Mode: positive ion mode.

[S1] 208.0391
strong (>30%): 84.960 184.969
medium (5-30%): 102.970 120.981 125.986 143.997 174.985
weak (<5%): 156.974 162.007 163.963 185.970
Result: Reads as calcium adduct ion (CaC7H10N3O2+). RT 3.7 min.

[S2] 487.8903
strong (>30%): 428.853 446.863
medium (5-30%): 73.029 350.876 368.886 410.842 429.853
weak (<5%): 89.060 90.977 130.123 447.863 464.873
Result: Reads as inorganic or metal-containing ion. RT 3.7 min.

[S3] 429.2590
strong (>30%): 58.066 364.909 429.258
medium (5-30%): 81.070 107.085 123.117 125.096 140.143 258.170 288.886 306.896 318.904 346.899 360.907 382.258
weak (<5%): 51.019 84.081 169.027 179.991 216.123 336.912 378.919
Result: Ion C21H37N2O7+, likely [M+H]+ of C21H36N2O7; structure open. A better scan would help confirm this. RT 3.7 min.
Peak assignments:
  m/z 58.066 C3H8N+
  m/z 81.070 C6H9+
  m/z 84.081 C5H10N+
  m/z 107.085 C8H11+
  m/z 123.117 C9H15+
  m/z 125.096 C8H13O+
  m/z 140.143 C9H18N+
  m/z 258.170 C13H24NO4+
  m/z 429.258 C21H37N2O7+ precursor

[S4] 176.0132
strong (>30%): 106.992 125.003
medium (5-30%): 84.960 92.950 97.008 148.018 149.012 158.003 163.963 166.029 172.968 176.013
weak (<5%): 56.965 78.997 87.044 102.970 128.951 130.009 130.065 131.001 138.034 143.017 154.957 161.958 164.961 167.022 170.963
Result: Reads as calcium adduct ion (CaC6H6N3O+). RT 3.7 min.

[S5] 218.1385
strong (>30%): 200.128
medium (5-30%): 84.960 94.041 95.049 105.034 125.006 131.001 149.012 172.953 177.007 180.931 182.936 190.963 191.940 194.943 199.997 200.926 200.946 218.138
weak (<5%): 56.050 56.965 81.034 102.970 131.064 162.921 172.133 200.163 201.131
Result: Tentative composition C10H20NO4+. RT 3.7 min.
Peak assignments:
  m/z 81.034 C5H5O+
  m/z 95.049 C6H7O+
  m/z 105.034 C7H5O+
  m/z 200.128 C10H18NO3+ (loss of H2O)
  m/z 218.138 C10H20NO4+ precursor

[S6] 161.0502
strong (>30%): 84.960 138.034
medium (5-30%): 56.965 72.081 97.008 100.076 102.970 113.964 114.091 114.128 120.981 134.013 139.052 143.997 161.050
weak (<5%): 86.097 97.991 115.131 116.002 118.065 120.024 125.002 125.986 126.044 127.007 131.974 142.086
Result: Fragments with one fitting formula: 100.076 C5H10NO+. RT 3.7 min.

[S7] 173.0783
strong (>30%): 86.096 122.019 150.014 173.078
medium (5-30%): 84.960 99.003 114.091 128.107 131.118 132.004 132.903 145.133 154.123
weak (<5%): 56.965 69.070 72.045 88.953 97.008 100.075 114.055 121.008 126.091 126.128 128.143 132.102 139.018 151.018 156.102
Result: No confident match or formula. RT 3.7 min.

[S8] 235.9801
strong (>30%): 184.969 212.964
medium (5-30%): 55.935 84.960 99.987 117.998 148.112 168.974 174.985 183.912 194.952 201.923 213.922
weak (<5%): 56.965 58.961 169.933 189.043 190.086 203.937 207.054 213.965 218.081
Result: Reads as inorganic or metal-containing ion. RT 3.7 min.

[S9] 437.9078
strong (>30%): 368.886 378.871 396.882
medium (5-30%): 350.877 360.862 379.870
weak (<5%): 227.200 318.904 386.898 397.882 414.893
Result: Reads as inorganic or metal-containing ion. RT 3.7 min.

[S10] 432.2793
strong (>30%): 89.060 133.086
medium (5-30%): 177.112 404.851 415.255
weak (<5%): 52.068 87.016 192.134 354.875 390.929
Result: Likely Nonaethylene glycol, OCCOCCOCCOCCOCCOCCOCCOCCOCCO (C18H38O10, [M+NH4]+). RT 3.7 min.
Peak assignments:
  m/z 89.060 C4H9O2+ (piece *CCOCCO)
  m/z 133.086 C6H13O3+ (piece *CCOCCOCCO)
  m/z 177.112 C8H17O4+ (piece *CCOCCOCCOCCO)
  m/z 415.255 C18H39O10+ (loss of NH3)
Ranked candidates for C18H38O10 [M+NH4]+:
  Nonaethylene glycol, OCCOCCOCCOCCOCCOCCOCCOCCOCCO: 86%
  other: 14%

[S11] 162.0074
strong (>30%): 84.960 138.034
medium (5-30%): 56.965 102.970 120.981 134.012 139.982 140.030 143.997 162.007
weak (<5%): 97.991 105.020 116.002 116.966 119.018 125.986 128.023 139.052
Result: Reads as metal adduct ion. RT 3.8 min.

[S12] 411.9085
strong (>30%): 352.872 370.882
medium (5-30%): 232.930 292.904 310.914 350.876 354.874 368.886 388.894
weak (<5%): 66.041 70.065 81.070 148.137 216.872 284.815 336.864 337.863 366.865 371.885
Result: Reads as inorganic or metal-containing ion. RT 3.8 min.

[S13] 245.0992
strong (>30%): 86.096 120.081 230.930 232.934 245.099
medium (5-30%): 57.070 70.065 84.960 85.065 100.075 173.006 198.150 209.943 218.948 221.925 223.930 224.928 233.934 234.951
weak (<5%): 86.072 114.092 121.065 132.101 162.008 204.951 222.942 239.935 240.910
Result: Fragments with one fitting formula: 120.081 C8H10N+, 86.096 C5H12N+, 85.065 C5H9O+, 57.070 C4H9+. Often a marker: 120.081 (phenylalanine immonium), 86.096 (leucine or isoleucine immonium); isomers are possible. RT 3.8 min.

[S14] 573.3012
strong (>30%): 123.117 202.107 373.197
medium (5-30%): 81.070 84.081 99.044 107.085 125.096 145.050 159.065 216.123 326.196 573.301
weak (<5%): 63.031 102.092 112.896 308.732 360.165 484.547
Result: Fragments with one fitting formula: 123.117 C9H15+, 107.085 C8H11+, 99.044 C5H7O2+, 84.081 C5H10N+, 81.070 C6H9+. Tentative formulas, best first: C27H45N2O11+ (score 0.35, explains 92%). RT 3.8 min.

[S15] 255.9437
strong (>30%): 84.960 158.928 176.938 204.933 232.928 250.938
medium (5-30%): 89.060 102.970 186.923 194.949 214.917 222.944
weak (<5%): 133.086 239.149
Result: Reads as inorganic or metal-containing ion. RT 3.8 min.

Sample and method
Mass spectrometer: Q Exactive
Study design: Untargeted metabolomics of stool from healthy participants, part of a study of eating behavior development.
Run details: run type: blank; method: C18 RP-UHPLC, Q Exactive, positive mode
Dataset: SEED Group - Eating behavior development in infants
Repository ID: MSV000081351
